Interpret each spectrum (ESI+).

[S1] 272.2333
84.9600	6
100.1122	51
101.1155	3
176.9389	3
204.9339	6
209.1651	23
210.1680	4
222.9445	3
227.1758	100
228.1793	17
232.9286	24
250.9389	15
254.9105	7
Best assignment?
Losses from the precursor: C2H7N to 227.1758. Low-mass fragments fit 100.1122 C6H14N+. tR 79 s.

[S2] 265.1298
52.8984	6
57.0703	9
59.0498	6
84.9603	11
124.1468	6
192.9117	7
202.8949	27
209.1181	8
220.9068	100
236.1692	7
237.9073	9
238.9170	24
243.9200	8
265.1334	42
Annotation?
Low-mass fragments fit 59.0498 C3H7O+, 57.0703 C4H9+. tR 84 s.

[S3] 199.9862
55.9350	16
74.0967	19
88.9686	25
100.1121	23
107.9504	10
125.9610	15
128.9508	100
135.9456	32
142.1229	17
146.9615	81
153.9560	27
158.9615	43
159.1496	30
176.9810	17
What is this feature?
Likely inorganic or metal-containing ion. tR 101 s.

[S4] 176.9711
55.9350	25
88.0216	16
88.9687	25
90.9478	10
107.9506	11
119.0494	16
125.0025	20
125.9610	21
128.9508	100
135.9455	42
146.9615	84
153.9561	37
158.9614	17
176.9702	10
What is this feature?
Likely inorganic or metal-containing ion. tR 96 s.

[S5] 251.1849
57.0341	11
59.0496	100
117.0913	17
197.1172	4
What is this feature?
Tentatively Tetrapropylene glycol, CC(O)COC(C)COC(C)COC(C)CO (C12H26O5, [M+H]+). Class: Organooxygen compounds. tR 138 s.
Structure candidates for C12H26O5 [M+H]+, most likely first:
  Tetrapropylene glycol, CC(O)COC(C)COC(C)COC(C)CO: 0.52
  CC(O)COCC(C)OC(C)COCC(C)O: 0.07
  1-[2-[2-(2-hydroxypropoxy)propoxy]propoxy]propan-2-ol, CC(O)COCC(C)OCC(C)OCC(C)O: 0.06
  3-[3-[3-(3-hydroxypropoxy)propoxy]propoxy]propan-1-ol, OCCCOCCCOCCCOCCCO: 0.04
  other: 0.31
Peaks:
  117.0913 C6H13O2+
  59.0496 C3H7O+
  57.0341 C3H5O+

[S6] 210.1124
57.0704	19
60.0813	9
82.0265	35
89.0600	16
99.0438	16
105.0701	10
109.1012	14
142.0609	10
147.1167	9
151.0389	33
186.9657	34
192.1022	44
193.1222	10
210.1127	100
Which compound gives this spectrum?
Tentative composition C11H16NO3+. tR 74 s.
Structure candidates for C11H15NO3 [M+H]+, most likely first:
  CN1C(=O)C2(C)C3CCC(O3)C2(C)C1=O: 0.15
  other: 0.85
Peaks:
  210.1127 C11H16NO3+ precursor
  192.1022 C11H14NO2+ loss of H2O
  151.0389 C8H7O3+ loss of C3H9N
  109.1012 C8H13+
  105.0701 C8H9+
  99.0438 C5H7O2+
  60.0813 C3H10N+
  57.0704 C4H9+

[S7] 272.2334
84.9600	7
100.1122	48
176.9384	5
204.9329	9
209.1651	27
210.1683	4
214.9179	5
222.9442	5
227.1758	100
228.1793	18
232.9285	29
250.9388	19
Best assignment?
Losses from the precursor: C2H7N to 227.1758. Low-mass fragments fit 100.1122 C6H14N+. tR 99 s.

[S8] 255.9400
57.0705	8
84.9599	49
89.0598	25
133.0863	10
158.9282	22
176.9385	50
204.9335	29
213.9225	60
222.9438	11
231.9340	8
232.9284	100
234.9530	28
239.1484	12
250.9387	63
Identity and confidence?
Likely inorganic or metal-containing ion. tR 133 s.

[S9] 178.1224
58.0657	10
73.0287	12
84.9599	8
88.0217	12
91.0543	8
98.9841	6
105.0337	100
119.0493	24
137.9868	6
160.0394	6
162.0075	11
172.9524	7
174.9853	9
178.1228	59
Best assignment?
Likely formula C11H15NO ([M+H]+, ion C11H16NO+). A better scan would help confirm this. tR 77 s.
Peaks:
  178.1228 C11H16NO+ precursor
  119.0493 C8H7O+ loss of C3H9N
  105.0337 C7H5O+ loss of C4H11N
  91.0543 C7H7+ loss of C4H9NO
  58.0657 C3H8N+

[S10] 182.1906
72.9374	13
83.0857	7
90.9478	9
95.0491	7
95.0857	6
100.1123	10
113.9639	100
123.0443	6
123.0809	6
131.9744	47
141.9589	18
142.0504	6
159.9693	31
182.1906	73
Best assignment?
Tentative composition C12H24N+. Much of the strong signal is not assigned to this ion. tR 142 s.

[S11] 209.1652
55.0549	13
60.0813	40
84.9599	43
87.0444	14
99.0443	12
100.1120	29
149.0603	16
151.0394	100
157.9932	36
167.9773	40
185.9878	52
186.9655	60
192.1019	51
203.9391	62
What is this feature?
Tentative composition C12H21N2O+. This ion alone may not settle the call. Much of the strong signal is not assigned to this ion. tR 83 s.

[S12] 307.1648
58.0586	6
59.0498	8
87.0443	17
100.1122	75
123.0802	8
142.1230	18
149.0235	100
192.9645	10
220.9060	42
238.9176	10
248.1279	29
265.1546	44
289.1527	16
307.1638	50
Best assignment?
Tentative formulas, best first: C16H23N2O4+ (76% of fragment height). If right, neutral C16H22N2O4, [M+H]+. Under C16H23N2O4+: fragment formulas: 289.1527 C16H21N2O3+, 265.1546 C14H21N2O3+, 248.1279 C14H18NO3+, 149.0235 C8H5O3+, 142.1230 C8H16NO+, 123.0802 C8H11O+, 100.1122 C6H14N+, 87.0443 C4H7O2+, 59.0498 C3H7O+. Losses from the precursor: H2O to 289.1527, C2H2O to 265.1546. tR 156 s.

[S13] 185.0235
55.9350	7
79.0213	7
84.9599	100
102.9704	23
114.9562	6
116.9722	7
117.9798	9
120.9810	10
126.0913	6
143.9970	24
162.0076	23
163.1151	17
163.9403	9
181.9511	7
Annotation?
Likely inorganic or metal-containing ion. tR 117 s.

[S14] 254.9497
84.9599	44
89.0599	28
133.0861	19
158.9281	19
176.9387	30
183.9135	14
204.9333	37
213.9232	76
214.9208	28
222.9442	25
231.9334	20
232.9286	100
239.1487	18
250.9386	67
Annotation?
Likely inorganic or metal-containing ion. tR 136 s.

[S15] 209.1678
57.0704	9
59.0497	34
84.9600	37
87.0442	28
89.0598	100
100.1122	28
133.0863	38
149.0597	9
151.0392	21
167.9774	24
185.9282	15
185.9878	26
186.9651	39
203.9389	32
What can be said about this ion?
Low-mass fragments fit 59.0497 C3H7O+, 57.0704 C4H9+. tR 94 s.

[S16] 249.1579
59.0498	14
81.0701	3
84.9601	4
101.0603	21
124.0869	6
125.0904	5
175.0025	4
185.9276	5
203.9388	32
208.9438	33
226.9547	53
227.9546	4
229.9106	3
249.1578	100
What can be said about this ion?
Likely inorganic or metal-containing ion. tR 161 s.

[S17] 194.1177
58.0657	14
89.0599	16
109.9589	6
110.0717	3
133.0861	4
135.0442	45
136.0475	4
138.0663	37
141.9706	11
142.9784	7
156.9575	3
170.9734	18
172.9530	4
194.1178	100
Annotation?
Likely formula C11H15NO2 ([M+H]+, ion C11H16NO2+). tR 75 s.
Peaks:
  194.1178 C11H16NO2+ precursor
  135.0442 C8H7O2+ loss of C3H9N
  58.0657 C3H8N+

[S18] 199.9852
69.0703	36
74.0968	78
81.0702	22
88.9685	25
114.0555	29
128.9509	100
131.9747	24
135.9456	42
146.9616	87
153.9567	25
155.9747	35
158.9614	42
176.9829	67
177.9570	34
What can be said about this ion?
Likely inorganic or metal-containing ion. A better scan would help confirm this. tR 70 s.

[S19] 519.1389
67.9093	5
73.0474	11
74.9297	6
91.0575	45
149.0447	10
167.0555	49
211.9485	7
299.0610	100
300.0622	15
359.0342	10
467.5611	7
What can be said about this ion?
Likely siloxane background ion. tR 107 s.

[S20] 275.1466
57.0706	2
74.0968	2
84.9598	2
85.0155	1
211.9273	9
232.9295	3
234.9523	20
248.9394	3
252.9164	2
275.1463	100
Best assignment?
The ion is C11H24NaO6+. This ion alone may not settle the call. tR 106 s.

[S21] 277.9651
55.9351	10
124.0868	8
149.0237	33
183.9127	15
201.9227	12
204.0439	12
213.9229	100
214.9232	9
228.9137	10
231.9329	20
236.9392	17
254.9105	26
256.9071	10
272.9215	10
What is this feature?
Likely inorganic or metal-containing ion. tR 102 s.

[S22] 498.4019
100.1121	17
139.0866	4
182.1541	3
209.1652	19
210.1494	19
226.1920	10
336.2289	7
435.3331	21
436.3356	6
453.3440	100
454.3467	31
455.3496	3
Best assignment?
Tentative composition C25H56NO8+. The call may need more than this one scan. tR 152 s.
Structure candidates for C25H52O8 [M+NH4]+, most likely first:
  CCCCCCCCCCCOCCOCCOCCOCCOCCOCCOCCO: 0.41
  other: 0.59
Peaks:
  453.3440 C23H49O8+ loss of C2H7N
  435.3331 C23H47O7+ loss of C2H9NO
  210.1494 C12H20NO2+

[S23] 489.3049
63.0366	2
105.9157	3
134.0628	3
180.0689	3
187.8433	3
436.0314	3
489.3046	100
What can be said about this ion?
The ion is C24H42N4NaO5+. This ion alone may not settle the call. tR 132 s.

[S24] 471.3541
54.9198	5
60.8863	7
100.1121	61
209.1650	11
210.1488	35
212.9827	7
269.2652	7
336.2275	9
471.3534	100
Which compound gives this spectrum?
Likely formula C24H46N4O5 ([M+H]+, ion C24H47N4O5+). A better scan would help confirm this. tR 129 s.
Structure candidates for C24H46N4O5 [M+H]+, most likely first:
  NCCCCCCNC(=O)CCCCC(=O)NCCCCCCNC(=O)CCCCC(=O)O: 0.29
  other: 0.71
Peaks:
  471.3534 C24H47N4O5+ precursor
  210.1488 C12H20NO2+
  209.1650 C12H21N2O+
  100.1121 C6H14N+

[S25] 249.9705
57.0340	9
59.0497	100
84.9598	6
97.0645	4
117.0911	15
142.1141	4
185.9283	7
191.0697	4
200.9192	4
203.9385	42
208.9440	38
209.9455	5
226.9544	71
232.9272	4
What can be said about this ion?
Likely inorganic or metal-containing ion. tR 135 s.

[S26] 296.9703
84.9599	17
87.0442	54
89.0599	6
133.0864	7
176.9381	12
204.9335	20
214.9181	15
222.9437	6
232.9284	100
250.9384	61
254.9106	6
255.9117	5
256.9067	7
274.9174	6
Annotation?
Likely inorganic or metal-containing ion. tR 124 s.

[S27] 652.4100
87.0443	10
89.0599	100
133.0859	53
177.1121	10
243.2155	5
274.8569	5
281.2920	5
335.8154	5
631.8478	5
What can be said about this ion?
Likely HO-PEG14-OH, OCCOCCOCCOCCOCCOCCOCCOCCOCCOCCOCCOCCOCCOCCO (C28H58O15, [M+NH4]+). Class: Organooxygen compounds. tR 155 s.
Structure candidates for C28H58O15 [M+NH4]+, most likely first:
  HO-PEG14-OH, OCCOCCOCCOCCOCCOCCOCCOCCOCCOCCOCCOCCOCCOCCO: 0.85
  other: 0.15
Peaks:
  177.1121 C8H17O4+ (*CCOCCOCCOCCO)
  133.0859 C6H13O3+ (*CCOCCOCCO)
  89.0599 C4H9O2+ (*CCOCCO)
  87.0443 C4H7O2+

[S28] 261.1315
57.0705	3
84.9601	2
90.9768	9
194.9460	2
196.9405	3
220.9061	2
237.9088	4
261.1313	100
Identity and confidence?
Likely inorganic or metal-containing ion. tR 96 s.

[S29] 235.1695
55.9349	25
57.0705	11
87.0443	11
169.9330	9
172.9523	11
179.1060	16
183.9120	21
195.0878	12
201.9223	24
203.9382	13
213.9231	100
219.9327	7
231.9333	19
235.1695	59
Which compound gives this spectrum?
Tentative composition C15H23O2+. A better scan would help confirm this. Much of the strong signal is not assigned to this ion. tR 139 s.

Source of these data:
Mass spectrometer: Q Exactive
Study design: Data set from a Q Exactive LC-MS/MS study of a cyclic peptide natural product, 94NPD2, which is similar to veraguamides. The runs include the sample, related fraction, blanks and a standard mix; no comparison between biological conditions is designed.
Run type: blank
Method: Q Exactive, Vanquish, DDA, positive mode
Title: cyclic peptide 94NPD2 - positive mode
